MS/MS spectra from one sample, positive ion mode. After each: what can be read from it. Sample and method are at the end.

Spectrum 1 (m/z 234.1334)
strong (>30%): 104.0704 [C4H10NO2+] 156.1382 [C9H18NO+ (loss of CH2O4)] 174.1486
medium (5-30%): 57.0701 [C4H9+] 62.0600 [C2H8NO+] 69.0698 [C5H9+] 72.0443 [C3H6NO+] 85.0647 [C5H9O+] 87.0438 [C4H7O2+] 88.0391 [C3H6NO2+] 95.0490 [C6H7O+] 95.0854 [C7H11+] 124.0755 [C7H10NO+] 130.0495 [C5H8NO3+] 132.0650 [C5H10NO3+] 184.0963 [C9H14NO3+ (loss of CH6O2)] 202.1075 [C9H16NO4+ (loss of CH4O)] 216.1239 216.1588 234.1338 [precursor]
weak (<5%): 67.0541 [C5H7+] 112.1116 [C7H14N+]
Assignment: Tentatively Methyl pantothenate, COC(=O)CCNC(=O)C(O)C(C)(C)CO (C10H19NO5, [M+H]+). Class: Carboxylic acids and derivatives. Retention time: 3.8 min.
Possible structures for C10H19NO5 [M+H]+ (probability): Methyl pantothenate, COC(=O)CCNC(=O)C(O)C(C)(C)CO (60%); something else (40%)

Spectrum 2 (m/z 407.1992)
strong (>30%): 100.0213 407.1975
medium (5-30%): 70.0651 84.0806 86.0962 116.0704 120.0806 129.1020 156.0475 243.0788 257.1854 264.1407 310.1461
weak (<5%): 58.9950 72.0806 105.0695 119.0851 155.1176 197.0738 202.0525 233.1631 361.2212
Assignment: Formula candidates: C21H31N2O4S+ (score 0.65, explains 95%). Top candidate: [M+H]+ of C21H30N2O4S. Under C21H31N2O4S+: peaks explained: 310.1461 C16H24NO3S+, 264.1407 C15H22NOS+, 257.1854 C13H25N2O3+, 243.0788 C10H15N2O3S+, 202.0525 C8H12NO3S+, 197.0738 C9H13N2OS+, 156.0475 C7H10NOS+, 155.1176 C8H15N2O+, 129.1020 C6H13N2O+, 120.0806 C8H10N+, 119.0851 C9H11+, 116.0704 C5H10NO2+, 105.0695 C8H9+, 100.0213 C4H6NS+, 86.0962 C5H12N+, 84.0806 C5H10N+, 72.0806 C4H10N+, 70.0651 C4H8N+, 58.9950 C2H3S+. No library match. Retention time: 3.9 min.

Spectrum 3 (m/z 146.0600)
strong (>30%): 146.0599 [precursor]
medium (5-30%): 86.0963 118.0651 [C8H8N+ (loss of CO)] 128.0493 [C9H6N+ (loss of H2O)]
weak (<5%): 72.0807 86.0599 91.0640 100.1120 117.0566 118.0731
Assignment: The ion is C9H8NO+. Class: Indoles and derivatives. Retention time: 3.9 min.

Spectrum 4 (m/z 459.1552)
strong (>30%): 361.1779 [C16H29N2O5S+ (loss of H3PO4)]
medium (5-30%): 55.0545 [C4H7+] 61.0107 [C2H5S+] 70.0651 [C4H8N+] 72.0442 [C3H6NO+] 72.0806 [C4H10N+] 83.0491 [C5H7O+] 84.0807 [C5H10N+] 86.0962 [C5H12N+] 88.0214 [C3H6NS+] 99.0550 [C4H7N2O+] 114.0371 [C5H8NS+] 124.0754 [C7H10NO+] 129.1022 [C6H13N2O+] 132.0474 [C5H10NOS+] 142.0860 [C7H12NO2+] 159.0583 [C6H11N2OS+] 175.0528 [C6H11N2O2S+] 184.0964 [C9H14NO3+] 261.1255 359.1022 [C11H24N2O7PS+] 459.1595 [precursor]
Assignment: Ion formula probably C16H32N2O9PS+. Retention time: 3.9 min.

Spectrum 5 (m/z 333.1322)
strong (>30%): 123.0439 [C7H7O2+] 145.0647 [C10H9O+] 149.0595 [C9H9O2+] 279.1006 [C18H15O3+ (loss of 3 H2O)] 297.1115 [C18H17O4+ (loss of 2 H2O)]
medium (5-30%): 68.9969 [C3HO2+] 72.0807 74.0599 81.0699 [C6H9+] 86.0963 121.0646 [C8H9O+] 133.0646 [C9H9O+] 159.0798 [C11H11O+] 161.0594 [C10H9O2+] 173.1278 179.0699 [C10H11O3+] 187.0750 [C12H11O2+] 201.1230 205.0854 [C12H13O3+] 237.0908 [C16H13O2+ (loss of C2H8O4)] 251.1065 [C17H15O2+ (loss of CH6O4)] 255.1009 [C16H15O3+ (loss of C2H6O3)]
Assignment: Ion formula probably C18H21O6+. This scan alone may not settle the call. Retention time: 3.9 min.

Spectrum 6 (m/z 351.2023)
strong (>30%): 123.0551 [C6H7N2O+] 236.1389 [C12H18N3O2+]
medium (5-30%): 81.0446 [C4H5N2+] 86.0963 [C5H12N+] 95.0603 [C5H7N2+] 208.1444 [C11H18N3O+]
weak (<5%): 116.0705 [C5H10NO2+]
Assignment: Ion C17H27N4O4+, likely [M+H]+ of C17H26N4O4; structure open. Class: Carboxylic acids and derivatives. Retention time: 3.9 min.

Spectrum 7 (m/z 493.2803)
strong (>30%): 265.0852 [C17H13O3+] 493.2799 [precursor]
medium (5-30%): 70.0650 [C4H8N+] 84.0806 [C5H10N+] 86.0963 [C5H12N+] 98.0963 [C6H12N+] 100.0756 [C5H10NO+] 112.1119 [C7H14N+] 113.0707 [C5H9N2O+] 119.0490 [C8H7O+] 120.0568 [C8H8O+•] 145.0281 [C9H5O2+] 146.0359 [C9H6O2+•] 155.1177 [C8H15N2O+] 229.2022 [C11H25N4O+] 251.0693 [C16H11O3+]
weak (<5%): 72.0808 [C4H10N+] 117.0331 [C8H5O+] 129.1383 [C7H17N2+] 163.0385 [C9H7O3+] 450.2375 [C26H32N3O4+ (loss of C2H5N)] 464.2519 [C27H34N3O4+ (loss of CH3N)]
Assignment: Ion C28H37N4O4+, likely [M+H]+ of C28H36N4O4; structure open. Retention time: 3.9 min.
Possible structures for C28H36N4O4 [M+H]+ (probability): O=C1C2c3cc(ccc3OC2c2ccc(O)cc2)C2CC(O)=NCCCN1CCCCNCCCN2 (24%); O=C1CC2NCCCNCCCCN(CCCN1)C(=O)C=Cc1ccc(O)c(c1)Oc1ccc2cc1 (20%); O=C1CC2NCCCNCCCCN(CCCN1)C(=O)C1c3c(cccc32)OC1c1ccc(O)cc1 (6%); O=C1CC2NCCCCNCCCN(CCCN1)C(=O)C1c3cc2ccc3OC1c1ccc(O)cc1 (3%); something else (47%)

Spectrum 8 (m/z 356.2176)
strong (>30%): 110.0711 [C5H8N3+ histidine immonium] 356.2170 [precursor]
medium (5-30%): 84.0805 [C5H10N+] 86.0961 [C5H12N+] 95.0602 [C5H7N2+] 99.0437 [C5H7O2+] 114.0913 [C6H12NO+] 152.0815 [C7H10N3O+] 156.0767 [C6H10N3O2+] 268.2012 [C14H26N3O2+ (loss of C3H4O3)] 310.2121 [C16H28N3O3+ (loss of CH2O2)] 314.2070 [C15H28N3O4+ (loss of C2H2O)]
weak (<5%): 70.0650 [C4H8N+] 81.0697 [C6H9+]
Assignment: Likely N(alpha)-acetyl-N(tele)-(1,4-dihydroxynonan-3-yl)-histidine, CCCCCC(O)C(CCO)n1cnc(CC(NC(C)=O)C(=O)O)c1 (C17H29N3O5, [M+H]+). Class: Carboxylic acids and derivatives. Retention time: 3.9 min.
Possible structures for C17H29N3O5 [M+H]+ (probability): N(alpha)-acetyl-N(tele)-(1,4-dihydroxynonan-3-yl)-histidine, CCCCCC(O)C(CCO)n1cnc(CC(NC(C)=O)C(=O)O)c1 (77%); something else (23%)

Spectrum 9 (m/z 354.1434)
strong (>30%): 70.0651 [C4H8N+] 130.0649 [C9H8N+] 134.0598 [C8H8NO+] 136.0755 [C8H10NO+] 150.0547 [C8H8NO2+] 152.0704 [C8H10NO2+] 163.0864 [C9H11N2O+] 164.0705 [C9H10NO2+] 182.0807 [C9H12NO3+] 225.0860 [C10H13N2O4+] 249.1016 [C16H13N2O+] 281.1278 [C17H17N2O2+ (loss of C2H3NO2)] 310.1537 [C18H20N3O2+ (loss of CO2)] 354.1443 [precursor]
medium (5-30%): 84.0806 [C5H10N+] 122.0598 [C7H8NO+] 159.0918 [C10H11N2+] 207.0760 [C10H11N2O3+] 267.1120 [C16H15N2O2+ (loss of C3H5NO2)] 275.1168 [C18H15N2O+ (loss of CH5NO3)] 292.1428 293.1277 [C18H17N2O2+ (loss of CH3NO2)]
Assignment: Ion C19H20N3O4+, likely [M+H]+ of C19H19N3O4; structure open. Retention time: 4.0 min.
Possible structures for C19H19N3O4 [M+H]+ (probability): Cc1ncc(CO)c(C2NC(C(=O)O)Cc3c2[nH]c2ccccc32)c1O (46%); Cc1ncc(CO)c(C=NC(Cc2c[nH]c3ccccc23)C(=O)O)c1O (9%); O=C(O)C1=CC(=CC=NC(Cc2c[nH]c3ccccc23)C(=O)O)CCN1 (3%); something else (42%)

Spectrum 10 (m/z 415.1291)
strong (>30%): 317.1522 [C14H25N2O4S+ (*CC(C)(C)C(O)C(=O)NCCC(=O)NCCSC(=O)CC)]
medium (5-30%): 57.0336 [C3H5O+] 70.0650 [C4H8N+] 72.0443 [C3H6NO+] 85.0646 [C5H9O+] 88.0214 [C3H6NS+] 99.0551 [C4H7N2O+] 114.0371 [C5H8NS+] 117.0367 [C5H9OS+ (*CCSC(=O)CC)] 124.0756 [C7H10NO+] 132.0476 [C5H10NOS+ (*NCCSC(=O)CC)] 142.0861 [C7H12NO2+] 159.0584 [C6H11N2OS+] 175.0533 184.0965 [C9H14NO3+] 261.1261 [C11H21N2O3S+] 415.1286 [precursor]
weak (<5%): 86.0963 [C5H12N+] 215.0838 [C9H15N2O2S+] 359.1027 [C11H24N2O7PS+ (*SCCNC(=O)CCNC(=O)C(O)C(C)(C)COP(=O)(O)O)]
Assignment: Likely CCC(=O)SCCNC(=O)CCNC(=O)C(O)C(C)(C)COP(=O)(O)O (C14H27N2O8PS, [M+H]+). Retention time: 4.0 min.
Possible structures for C14H27N2O8PS [M+H]+ (probability): CCC(=O)SCCNC(=O)CCNC(=O)C(O)C(C)(C)COP(=O)(O)O (77%); something else (23%)

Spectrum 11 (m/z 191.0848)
strong (>30%): 72.0443 [C3H6NO+] 103.0211 [C4H7OS+ (loss of C3H8N2O)] 114.0548 [C5H8NO2+ (loss of C2H7NS)] 120.0476 [C4H10NOS+ (loss of C3H5NO)] 149.0742 [C5H13N2OS+ (loss of C2H2O)] 191.0846 [precursor]
medium (5-30%): 60.0446 [C2H6NO+] 61.0107 [C2H5S+] 78.0371 [C2H8NS+] 86.0600 [C4H8NO+] 102.0371 [C4H8NS+ (loss of C3H7NO2)] 114.0376 [C5H8NS+ (loss of C2H7NO2)] 131.0637 [C5H11N2S+ (loss of C2H4O2)] 131.0854 132.0475 [C5H10NOS+ (loss of C2H5NO)] 145.1007 174.0582 [C7H12NO2S+ (loss of NH3)]
Assignment: Ion C7H15N2O2S+, likely [M+H]+ of C7H14N2O2S; structure open. Class: Carboxylic acids and derivatives. Retention time: 4.0 min.
Possible structures for C7H14N2O2S [M+H]+ (probability): S-[2-(3-aminopropanoylamino)ethyl] ethanethioate, CC(=O)SCCNC(=O)CCN (38%); CC(=O)NCCC(=O)SCCN (in silico) (4%); something else (58%)

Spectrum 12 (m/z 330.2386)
strong (>30%): 72.0807 [C4H10N+] 171.1489 [C9H19N2O+]
medium (5-30%): 55.0544 [C4H7+] 70.0651 [C4H8N+] 86.0963 [C5H12N+] 185.1644 [C10H21N2O+] 199.1438 [C10H19N2O2+]
weak (<5%): 231.1700 [C11H23N2O3+ (loss of C5H9NO)]
Assignment: Ion C16H32N3O4+, likely [M+H]+ of C16H31N3O4; structure open. Retention time: 4.0 min.
Possible structures for C16H31N3O4 [M+H]+ (probability): Val-Val-Leu, CC(C)CC(NC(=O)C(NC(=O)C(N)C(C)C)C(C)C)C(=O)O (29%); Val-Val-Ile, CCC(C)C(NC(=O)C(NC(=O)C(N)C(C)C)C(C)C)C(=O)O (18%); something else (53%)

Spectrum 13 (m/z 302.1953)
strong (>30%): 112.0755 [C6H10NO+] 302.1960 [precursor]
medium (5-30%): 55.0544 [C4H7+] 70.0651 [C4H8N+] 72.0807 [C4H10N+] 83.0488 [C5H7O+] 84.0806 [C5H10N+] 86.0962 [C5H12N+] 100.0755 [C5H10NO+] 101.0597 [C5H9O2+] 140.0703 [C7H10NO2+] 143.1177 171.1124 184.1328 [C10H18NO2+] 266.1745 [C15H24NO3+ (loss of 2 H2O)]
weak (<5%): 56.0496 [C3H6N+] 69.0698 [C5H9+] 79.0540 [C6H7+] 93.0698 [C7H9+] 132.1019 [C6H14NO2+] 159.0912 166.1226 [C10H16NO+]
Assignment: The ion is C15H28NO5+. This scan alone may not settle the call. Retention time: 4.0 min.
Possible structures for C15H27NO5 [M+H]+ (probability): CC1CCCC(CC(=O)OC(CC(=O)[O-])C[N+](C)(C)C)O1 (in silico) (10%); something else (90%)

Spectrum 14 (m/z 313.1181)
strong (>30%): 126.0548 [C6H8NO2+] 138.0548 [C7H8NO2+] 146.0599 [C9H8NO+] 313.1173 [precursor]
medium (5-30%): 114.0661 118.0649 [C8H8N+] 130.0650 [C9H8N+] 136.0393 [C7H6NO2+] 144.0807 [C10H10N+] 170.0597 [C11H8NO+] 184.0602 [C8H10NO4+] 188.0703 [C11H10NO2+] 208.0963 [C11H14NO3+] 236.0916 [C12H14NO4+ (loss of C5H3N)] 253.1169 260.0914 [C14H14NO4+ (loss of C3H3N)] 278.1015
weak (<5%): 70.0650 [C4H8N+] 84.0805 [C5H10N+] 250.1074
Assignment: Tentatively Calipyridone C, Cc1cc(O)cc(=O)n1C(Cc1c[nH]c2ccccc12)C(=O)O (C17H16N2O4, [M+H]+). Retention time: 4.0 min.
Possible structures for C17H16N2O4 [M+H]+ (probability): Calipyridone C, Cc1cc(O)cc(=O)n1C(Cc1c[nH]c2ccccc12)C(=O)O (52%); something else (48%)

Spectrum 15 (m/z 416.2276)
strong (>30%): 70.0652 86.0962 159.0587 317.1464 [C14H23NO7+•] 318.1557 363.1778 381.1896 [C20H29O7+ (loss of H2O + NH3)]
medium (5-30%): 57.0337 [C3H5O+] 72.0443 72.0807 84.0806 88.0214 93.0697 [C7H9+] 95.0855 [C7H11+] 99.0552 110.0714 119.0855 [C9H11+] 132.0475 142.0861 271.1680 [C18H23O2+] 289.1791 [C18H25O3+] 345.1703 [C20H25O5+ (loss of H9NO3)]
Assignment: Ion formula probably C20H34NO8+. This scan alone may not settle the call. Retention time: 4.0 min.

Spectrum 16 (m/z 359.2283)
strong (>30%): 86.0963 [C5H12N+] 200.1394 [C9H18N3O2+]
medium (5-30%): 69.0698 [C5H9+] 70.0651 [C4H8N+] 72.0807 [C4H10N+] 84.0805 [C5H10N+] 87.0550 [C3H7N2O+] 98.0236 [C4H4NO2+] 132.1015 [C6H14NO2+] 141.1022 [C7H13N2O+] 155.1177 [C8H15N2O+] 166.0857 [C9H12NO2+] 182.0809 [C9H12NO3+] 183.1130 [C9H15N2O2+] 228.1343 [C10H18N3O3+]
weak (<5%): 85.0395 [C3H5N2O+] 96.0806 [C6H10N+] 138.0909 [C8H12NO+] 245.1848 [C12H25N2O3+] 325.1757
Assignment: [M+H]+ of C16H30N4O5; a weak lead is Asn-Leu-Ile, CCC(C)C(NC(=O)C(CC(C)C)NC(=O)C(N)CC(N)=O)C(=O)O or something close to it. Retention time: 4.1 min.
Possible structures for C16H30N4O5 [M+H]+ (probability): Asn-Ile-Ile, CCC(C)C(NC(=O)C(NC(=O)C(N)CC(N)=O)C(C)CC)C(=O)O (10%); Asn-Ile-Leu, CCC(C)C(NC(=O)C(N)CC(N)=O)C(=O)NC(CC(C)C)C(=O)O (4%); Asn-Leu-Ile, CCC(C)C(NC(=O)C(CC(C)C)NC(=O)C(N)CC(N)=O)C(=O)O (4%); something else (82%)

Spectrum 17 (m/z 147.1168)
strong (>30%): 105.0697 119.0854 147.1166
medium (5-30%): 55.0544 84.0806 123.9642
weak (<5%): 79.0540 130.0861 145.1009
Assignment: Losses from the precursor: C2H4 to 119.0854, C3H6 to 105.0697. Fragments with one fitting formula: 119.0854 C9H11+, 105.0697 C8H9+, 55.0544 C4H7+. Formula: undetermined. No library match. Retention time: 4.1 min.

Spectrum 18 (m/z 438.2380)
strong (>30%): 147.0438 [C9H7O2+] 204.1015 [C12H14NO2+] 438.2376 [precursor]
medium (5-30%): 70.0651 [C4H8N+] 72.0807 [C4H10N+] 84.0805 [C5H10N+] 86.0963 [C5H12N+] 119.0491 [C8H7O+] 251.0690 [C16H11O3+] 275.1739 292.2010 [C16H26N3O2+]
weak (<5%): 107.0488 [C7H7O+] 203.1177 [C12H15N2O+] 274.1901 [C16H24N3O+]
Assignment: Tentatively Dicoumaroyl Spermidine, O=C(C=Cc1ccc(O)cc1)NCCCCNCCCNC(=O)C=Cc1ccc(O)cc1 (C25H31N3O4, [M+H]+). Retention time: 4.1 min.
Possible structures for C25H31N3O4 [M+H]+ (probability): Dicoumaroyl Spermidine, O=C(C=Cc1ccc(O)cc1)NCCCCNCCCNC(=O)C=Cc1ccc(O)cc1 (52%); O=C1CC(c2ccc(O)cc2)NCCCN(C(=O)C=Cc2ccc(O)cc2)CCCCN1 (9%); O=C1CC(c2ccc(O)cc2)NCCCCN(C(=O)C=Cc2ccc(O)cc2)CCCN1 (in silico) (3%); something else (36%)

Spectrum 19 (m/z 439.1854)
strong (>30%): 72.0807 [C4H10N+] 86.0963 [C5H12N+] 147.0438 [C9H7O2+] 201.0532 256.0598 [C14H10NO4+] 323.0905 [C19H15O5+] 439.1857 [precursor]
medium (5-30%): 70.0651 [C4H8N+] 84.0805 [C5H10N+] 98.0598 [C5H8NO+] 116.0704 [C5H10NO2+] 119.0494 [C8H7O+] 148.0472 183.1490 [C10H19N2O+] 204.1015 [C12H14NO2+] 211.1436 [C11H19N2O2+] 213.1235 [C10H17N2O3+] 263.0693 [C17H11O3+] 291.0646 [C18H11O4+] 292.2023 298.1070 [C17H16NO4+] 422.1587 [C24H24NO6+ (loss of NH3)]
Assignment: Ion C24H27N2O6+, likely [M+H]+ of C24H26N2O6; structure open. This scan alone may not settle the call. Retention time: 4.1 min.

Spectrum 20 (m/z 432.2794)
strong (>30%): 89.0595 [C4H9O2+ (*CCOCCO)] 133.0857 [C6H13O3+ (*CCOCCOCCO)] 415.2527 [C18H39O10+ (loss of NH3)]
medium (5-30%): 70.0651 72.0807 86.0961 87.0438 [C4H7O2+] 177.1117 [C8H17O4+ (*CCOCCOCCOCCO)] 221.1364
weak (<5%): 84.0807 129.1021 188.0701 [C11H10NO2+] 371.2266 [C16H35O9+ (*OCCOCCOCCOCCOCCOCCOCCOCCO)]
Assignment: Likely Nonaethylene glycol, OCCOCCOCCOCCOCCOCCOCCOCCOCCO (C18H38O10, [M+NH4]+). Retention time: 4.1 min.
Possible structures for C18H38O10 [M+NH4]+ (probability): Nonaethylene glycol, OCCOCCOCCOCCOCCOCCOCCOCCOCCO (86%); something else (14%)

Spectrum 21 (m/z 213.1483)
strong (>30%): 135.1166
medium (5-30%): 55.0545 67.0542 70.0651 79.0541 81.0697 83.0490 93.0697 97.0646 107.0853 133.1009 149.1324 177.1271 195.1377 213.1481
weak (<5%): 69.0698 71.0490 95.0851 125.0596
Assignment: Losses from the precursor: H2O to 195.1377. Fragments with one fitting formula: 149.1324 C11H17+, 135.1166 C10H15+, 107.0853 C8H11+, 97.0646 C6H9O+, 93.0697 C7H9+, 83.0490 C5H7O+, 81.0697 C6H9+, 79.0541 C6H7+, 67.0542 C5H7+, 55.0545 C4H7+. Formula: undetermined. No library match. Retention time: 4.2 min.

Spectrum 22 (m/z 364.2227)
strong (>30%): 72.0807 [C4H10N+] 171.1489 [C9H19N2O+]
medium (5-30%): 55.0544 [C4H7+] 120.0806 [C8H10N+] 166.0860 [C9H12NO2+] 199.1439 [C10H19N2O2+]
Assignment: [M+H]+ of C19H29N3O4; probably Val-Val-Phe, CC(C)C(N)C(=O)NC(C(=O)NC(Cc1ccccc1)C(=O)O)C(C)C or a near isomer. Class: Polypeptides. Retention time: 4.2 min.
Possible structures for C19H29N3O4 [M+H]+ (probability): Val-Val-Phe, CC(C)C(N)C(=O)NC(C(=O)NC(Cc1ccccc1)C(=O)O)C(C)C (76%); something else (24%)

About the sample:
Organism or sample type: Mus musculus
Acquired on: Q Exactive
Preparation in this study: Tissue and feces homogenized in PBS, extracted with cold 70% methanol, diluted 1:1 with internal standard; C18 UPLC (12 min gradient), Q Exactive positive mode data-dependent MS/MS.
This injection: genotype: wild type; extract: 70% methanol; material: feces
Title: BAAT knockout mouse metabolome
